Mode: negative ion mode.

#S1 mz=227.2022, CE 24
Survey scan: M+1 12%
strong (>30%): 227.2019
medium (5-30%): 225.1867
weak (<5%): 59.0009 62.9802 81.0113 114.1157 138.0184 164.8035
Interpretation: Ion formula probably C14H27O2-. Retention 54 s.

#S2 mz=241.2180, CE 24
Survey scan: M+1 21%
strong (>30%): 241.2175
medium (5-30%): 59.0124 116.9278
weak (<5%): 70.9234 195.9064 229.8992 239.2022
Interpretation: Ion formula probably C15H29O2-. This scan alone may not settle the call. Retention 56 s.

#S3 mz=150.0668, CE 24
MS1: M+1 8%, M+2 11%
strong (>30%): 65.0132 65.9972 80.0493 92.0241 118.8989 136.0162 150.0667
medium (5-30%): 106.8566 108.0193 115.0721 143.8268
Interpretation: Ranked ion formulas (unconfirmed): C7H8N3O- (score 0.86, explains 60%). Top candidate: [M-H]- of C7H9N3O. Under C7H8N3O-: fragments: 108.0193 C4H2N3O-, 92.0241 C4H2N3-, 80.0493 C5H6N-, 65.9972 C3NO-, 65.0132 C3HN2-. Precursor loses C3H6 to 108.0193. Retention 46 s.

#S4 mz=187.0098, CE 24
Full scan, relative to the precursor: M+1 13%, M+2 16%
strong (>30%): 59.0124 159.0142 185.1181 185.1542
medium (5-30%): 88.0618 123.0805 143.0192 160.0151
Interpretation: Precursor loses CO to 159.0142, CO2 to 143.0192. Retention 46 s.

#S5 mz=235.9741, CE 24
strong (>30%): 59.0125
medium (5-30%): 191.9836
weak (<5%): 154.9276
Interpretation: Precursor loses CO2 to 191.9836. Retention 72 s.

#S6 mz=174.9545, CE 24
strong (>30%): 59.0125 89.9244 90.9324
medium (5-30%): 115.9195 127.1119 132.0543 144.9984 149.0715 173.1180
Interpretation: Likely inorganic or metal-containing ion. This scan alone may not settle the call. The spectrum may be mixed. Retention 49 s.

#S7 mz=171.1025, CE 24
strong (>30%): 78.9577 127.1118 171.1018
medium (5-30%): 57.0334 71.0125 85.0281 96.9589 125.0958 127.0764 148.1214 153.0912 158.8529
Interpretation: Ion formula probably C9H15O3-. This scan alone may not settle the call. The spectrum may be mixed. Retention 57 s.

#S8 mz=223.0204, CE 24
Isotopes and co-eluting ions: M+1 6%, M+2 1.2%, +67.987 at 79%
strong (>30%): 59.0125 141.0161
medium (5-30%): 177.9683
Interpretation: Reads as salt cluster ion (C6H9O6Na2-). Retention 76 s.

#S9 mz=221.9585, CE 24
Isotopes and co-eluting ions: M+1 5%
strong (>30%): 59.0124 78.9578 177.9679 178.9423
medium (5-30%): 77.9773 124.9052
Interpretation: Likely inorganic or metal-containing ion. Retention 58 s.

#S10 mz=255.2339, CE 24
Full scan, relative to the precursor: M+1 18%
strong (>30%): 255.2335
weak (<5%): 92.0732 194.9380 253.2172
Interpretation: Ion formula probably C16H31O2-. Retention 52 s.

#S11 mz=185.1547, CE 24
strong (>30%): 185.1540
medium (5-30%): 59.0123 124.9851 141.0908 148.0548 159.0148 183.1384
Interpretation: Ion formula probably C11H21O2-. The spectrum may be mixed. Retention 50 s.

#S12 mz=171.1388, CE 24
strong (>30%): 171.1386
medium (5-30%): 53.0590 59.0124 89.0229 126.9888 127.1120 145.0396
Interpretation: Ion formula C10H19O2-; adduct and structure open. This scan alone may not settle the call. The spectrum may be mixed. Retention 49 s.

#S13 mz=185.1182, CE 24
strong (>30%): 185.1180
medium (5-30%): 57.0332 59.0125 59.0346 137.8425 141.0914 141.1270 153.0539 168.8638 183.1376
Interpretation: Ion formula probably C10H17O3-. This scan alone may not settle the call. The spectrum may be mixed. Retention 47 s.

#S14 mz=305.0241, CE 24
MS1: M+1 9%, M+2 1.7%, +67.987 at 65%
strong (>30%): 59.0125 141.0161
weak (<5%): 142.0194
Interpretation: Reads as salt cluster ion (C8H12O8Na3-). Retention 75 s.

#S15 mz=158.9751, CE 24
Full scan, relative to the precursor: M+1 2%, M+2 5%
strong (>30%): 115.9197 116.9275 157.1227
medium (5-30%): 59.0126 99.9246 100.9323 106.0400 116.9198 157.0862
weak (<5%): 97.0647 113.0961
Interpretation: Likely inorganic or metal-containing ion. Retention 47 s.

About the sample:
Organism: Homo sapiens
Instrument: Thermo Q Exactive Orbitrap
Strain: K562
Genotype: IFITM3 overexpression
Material: cultured cells
This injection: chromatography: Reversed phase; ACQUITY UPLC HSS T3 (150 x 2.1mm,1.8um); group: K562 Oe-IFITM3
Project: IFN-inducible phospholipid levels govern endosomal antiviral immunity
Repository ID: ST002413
